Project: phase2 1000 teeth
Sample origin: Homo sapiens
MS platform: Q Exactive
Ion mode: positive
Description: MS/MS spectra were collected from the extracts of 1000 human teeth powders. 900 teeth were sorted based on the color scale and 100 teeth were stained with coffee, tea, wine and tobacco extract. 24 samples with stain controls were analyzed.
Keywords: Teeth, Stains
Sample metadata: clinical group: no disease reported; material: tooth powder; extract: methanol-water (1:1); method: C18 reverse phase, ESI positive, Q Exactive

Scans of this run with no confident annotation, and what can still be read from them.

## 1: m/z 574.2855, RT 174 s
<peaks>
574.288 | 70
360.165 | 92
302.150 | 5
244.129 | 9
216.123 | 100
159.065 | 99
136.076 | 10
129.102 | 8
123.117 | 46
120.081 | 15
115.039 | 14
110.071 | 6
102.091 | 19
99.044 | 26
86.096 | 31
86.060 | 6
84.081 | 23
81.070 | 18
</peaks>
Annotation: Tentative composition C27H44NO12+. Confidence 0.78.
Annotated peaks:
  m/z 81.070 C6H9+
  m/z 84.081 C5H10N+
  m/z 86.060 C4H8NO+
  m/z 86.096 C5H12N+
  m/z 99.044 C5H7O2+
  m/z 102.091 C5H12NO+
  m/z 115.039 C5H7O3+
  m/z 120.081 C8H10N+
  m/z 123.117 C9H15+
  m/z 136.076 C8H10NO+
  m/z 159.065 C7H11O4+
  m/z 216.123 C10H18NO4+
  m/z 360.165 C16H26NO8+
  m/z 574.288 C27H44NO12+ precursor

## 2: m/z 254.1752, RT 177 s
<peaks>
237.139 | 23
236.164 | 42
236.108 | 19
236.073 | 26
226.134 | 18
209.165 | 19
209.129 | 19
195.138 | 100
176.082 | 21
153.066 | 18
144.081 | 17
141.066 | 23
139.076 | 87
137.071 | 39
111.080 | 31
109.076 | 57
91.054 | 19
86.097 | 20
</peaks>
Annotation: Losses from the precursor: H2O to 236.164. Small ions: 111.080 C7H11O+, 91.054 C7H7+, 86.097 C5H12N+. Possible markers: 91.054 (benzyl or tropylium), 86.097 (leucine or isoleucine immonium).

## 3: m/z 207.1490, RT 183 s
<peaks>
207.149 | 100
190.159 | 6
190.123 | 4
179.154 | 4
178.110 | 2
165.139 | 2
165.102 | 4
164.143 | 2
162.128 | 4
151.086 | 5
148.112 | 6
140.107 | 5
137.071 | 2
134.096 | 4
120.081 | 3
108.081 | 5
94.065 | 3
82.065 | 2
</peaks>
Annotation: Ion C12H19N2O+, likely [M+H]+ of C12H18N2O; structure open. Confidence 0.85.
Annotated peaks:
  m/z 82.065 C5H8N+
  m/z 94.065 C6H8N+
  m/z 108.081 C7H10N+ (C5H9NO lost)
  m/z 120.081 C8H10N+ (C4H9NO lost)
  m/z 134.096 C9H12N+ (C3H7NO lost)
  m/z 137.071 C7H9N2O+ (C5H10 lost)
  m/z 140.107 C8H14NO+ (C4H5N lost)
  m/z 148.112 C10H14N+ (C2H5NO lost)
  m/z 151.086 C8H11N2O+ (C4H8 lost)
  m/z 162.128 C11H16N+ (CH3NO lost)
  m/z 164.143 C11H18N+ (HNCO lost)
  m/z 165.102 C9H13N2O+ (C3H6 lost)
  m/z 165.139 C10H17N2+ (C2H2O lost)
  m/z 178.110 C10H14N2O+•
  m/z 179.154 C11H19N2+ (CO lost)
  m/z 190.123 C12H16NO+ (NH3 lost)
  m/z 207.149 C12H19N2O+ precursor
